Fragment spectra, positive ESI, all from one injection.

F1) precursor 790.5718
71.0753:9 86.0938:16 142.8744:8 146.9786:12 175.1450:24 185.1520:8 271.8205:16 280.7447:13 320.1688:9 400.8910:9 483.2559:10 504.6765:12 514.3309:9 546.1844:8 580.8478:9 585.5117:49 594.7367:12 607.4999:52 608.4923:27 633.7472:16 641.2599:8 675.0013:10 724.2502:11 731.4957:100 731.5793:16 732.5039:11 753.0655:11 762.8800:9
Likely the lipid PC O-36:4 (C44H82NO7P, [M+Na]+). RT 320 s.
Annotated peaks: 731.4957: C41H73NaO7P+; 732.5039: C41H74NaO7P+•

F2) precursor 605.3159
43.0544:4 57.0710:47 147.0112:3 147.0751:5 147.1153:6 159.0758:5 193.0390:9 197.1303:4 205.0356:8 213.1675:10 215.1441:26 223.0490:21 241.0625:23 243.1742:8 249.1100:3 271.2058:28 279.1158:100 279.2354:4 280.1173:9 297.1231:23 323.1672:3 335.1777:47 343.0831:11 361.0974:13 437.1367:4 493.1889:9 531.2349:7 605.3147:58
Composition C33H51O6P2+; not identified further. A better scan would help confirm this. RT 315 s.

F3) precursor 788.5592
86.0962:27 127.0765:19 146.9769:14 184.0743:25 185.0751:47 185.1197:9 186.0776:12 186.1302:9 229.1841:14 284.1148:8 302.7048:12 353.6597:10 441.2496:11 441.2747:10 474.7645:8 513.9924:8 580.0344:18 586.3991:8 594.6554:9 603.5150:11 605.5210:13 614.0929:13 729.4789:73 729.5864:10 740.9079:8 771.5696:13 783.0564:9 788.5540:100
Tentative composition C44H80NNaO7P+. This spectrum alone may not be enough to confirm it. RT 312 s.

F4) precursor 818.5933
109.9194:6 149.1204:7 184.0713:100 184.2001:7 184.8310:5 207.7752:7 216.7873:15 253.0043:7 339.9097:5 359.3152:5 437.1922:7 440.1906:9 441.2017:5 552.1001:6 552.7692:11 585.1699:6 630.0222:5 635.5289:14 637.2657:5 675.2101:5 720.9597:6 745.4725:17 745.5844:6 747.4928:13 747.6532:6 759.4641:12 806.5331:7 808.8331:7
Tentative composition C44H85NO10P+. A better scan would help confirm this. RT 311 s.

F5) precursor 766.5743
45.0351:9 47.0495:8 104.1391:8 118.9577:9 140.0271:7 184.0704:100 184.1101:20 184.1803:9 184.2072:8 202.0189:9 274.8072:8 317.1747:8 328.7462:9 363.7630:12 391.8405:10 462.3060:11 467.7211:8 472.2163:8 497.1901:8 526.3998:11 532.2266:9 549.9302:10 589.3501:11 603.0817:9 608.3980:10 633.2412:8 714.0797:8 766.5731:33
Tentative composition C44H81NO7P+. RT 320 s.

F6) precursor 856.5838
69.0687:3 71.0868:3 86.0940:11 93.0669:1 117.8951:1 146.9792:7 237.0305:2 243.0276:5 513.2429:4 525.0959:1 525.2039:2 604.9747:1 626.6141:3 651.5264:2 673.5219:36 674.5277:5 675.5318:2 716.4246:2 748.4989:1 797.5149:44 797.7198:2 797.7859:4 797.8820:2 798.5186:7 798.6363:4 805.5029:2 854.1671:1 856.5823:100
Tentative composition C48H84NNaO8P+. RT 323 s.

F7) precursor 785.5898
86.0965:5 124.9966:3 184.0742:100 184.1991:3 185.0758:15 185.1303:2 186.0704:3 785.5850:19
Tentatively the lipid PC 36:3 (C44H82NO8P, [M+H]+). What was isolated is the M+1 isotope of that ion. RT 315 s.

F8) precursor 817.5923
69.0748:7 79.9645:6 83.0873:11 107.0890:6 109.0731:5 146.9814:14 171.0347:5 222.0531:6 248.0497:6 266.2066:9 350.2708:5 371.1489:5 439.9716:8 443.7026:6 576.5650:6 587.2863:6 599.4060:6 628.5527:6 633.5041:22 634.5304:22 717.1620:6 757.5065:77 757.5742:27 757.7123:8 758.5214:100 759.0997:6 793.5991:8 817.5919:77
Tentatively the lipid PC O-38:5 (C46H84NO7P, [M+Na]+). What was isolated is the M+1 isotope of that ion. RT 321 s.

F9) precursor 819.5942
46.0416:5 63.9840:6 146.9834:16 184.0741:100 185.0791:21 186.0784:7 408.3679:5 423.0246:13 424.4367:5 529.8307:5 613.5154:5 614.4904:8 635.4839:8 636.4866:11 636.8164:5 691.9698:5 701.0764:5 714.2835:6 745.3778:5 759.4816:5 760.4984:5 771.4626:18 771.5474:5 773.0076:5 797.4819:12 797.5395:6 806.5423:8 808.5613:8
Tentative composition C44H85NO10P+. What was isolated is the M+1 isotope of that ion. RT 314 s.

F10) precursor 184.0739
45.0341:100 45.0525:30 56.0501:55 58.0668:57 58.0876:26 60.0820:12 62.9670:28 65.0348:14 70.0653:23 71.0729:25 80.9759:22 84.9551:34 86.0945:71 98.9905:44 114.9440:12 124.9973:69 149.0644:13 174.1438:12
Tentative composition C5H15NO4P+. Possibly formed in the source. Some main peaks are unassigned, so the spectrum may be mixed. RT 335 s.

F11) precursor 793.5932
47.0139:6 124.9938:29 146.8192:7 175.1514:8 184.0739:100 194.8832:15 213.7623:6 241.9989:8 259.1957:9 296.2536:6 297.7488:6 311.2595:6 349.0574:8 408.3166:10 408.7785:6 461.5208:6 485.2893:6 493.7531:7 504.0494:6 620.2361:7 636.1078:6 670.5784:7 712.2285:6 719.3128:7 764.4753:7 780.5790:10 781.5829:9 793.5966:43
Tentative composition C46H83NO7P+. What was isolated is the M+1 isotope of that ion. RT 309 s.

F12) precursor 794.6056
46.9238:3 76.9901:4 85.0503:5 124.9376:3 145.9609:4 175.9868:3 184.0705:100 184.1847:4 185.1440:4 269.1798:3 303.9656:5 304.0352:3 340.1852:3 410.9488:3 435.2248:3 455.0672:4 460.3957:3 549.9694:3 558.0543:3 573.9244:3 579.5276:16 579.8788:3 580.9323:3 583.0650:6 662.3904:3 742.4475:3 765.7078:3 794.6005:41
Tentative composition C46H85NO7P+. RT 330 s.

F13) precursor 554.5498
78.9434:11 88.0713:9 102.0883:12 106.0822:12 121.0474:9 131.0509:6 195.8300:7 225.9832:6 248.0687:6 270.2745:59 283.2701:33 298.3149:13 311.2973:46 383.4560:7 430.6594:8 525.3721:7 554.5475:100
Composition C35H72NO3+; not identified further. A better scan would help confirm this. RT 343 s.

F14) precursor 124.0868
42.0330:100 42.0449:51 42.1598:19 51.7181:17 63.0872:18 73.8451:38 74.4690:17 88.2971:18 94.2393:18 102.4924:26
Ion C6H10N3+, likely [M+H]+ of C6H9N3; structure open. Some main peaks are unassigned, so the spectrum may be mixed. RT 342 s.

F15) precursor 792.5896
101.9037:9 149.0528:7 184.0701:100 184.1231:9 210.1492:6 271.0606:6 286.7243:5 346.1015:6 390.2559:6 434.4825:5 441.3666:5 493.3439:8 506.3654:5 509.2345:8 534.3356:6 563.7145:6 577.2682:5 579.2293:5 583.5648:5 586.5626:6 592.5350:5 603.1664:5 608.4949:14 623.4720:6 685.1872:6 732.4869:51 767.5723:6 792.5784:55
Tentative composition C46H83NO7P+. RT 320 s.

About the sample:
Organism: Rattus norvegicus
Group: pooled sample per diet group
Material: plasma
Method: lipidomics CSH MS/MS positive
Treatment: resistant starch (high-amylose starch)
Project: Metabolomics Workbench ST000343 - GNPS - Modification of metabolites by gut microbiota in response to diet
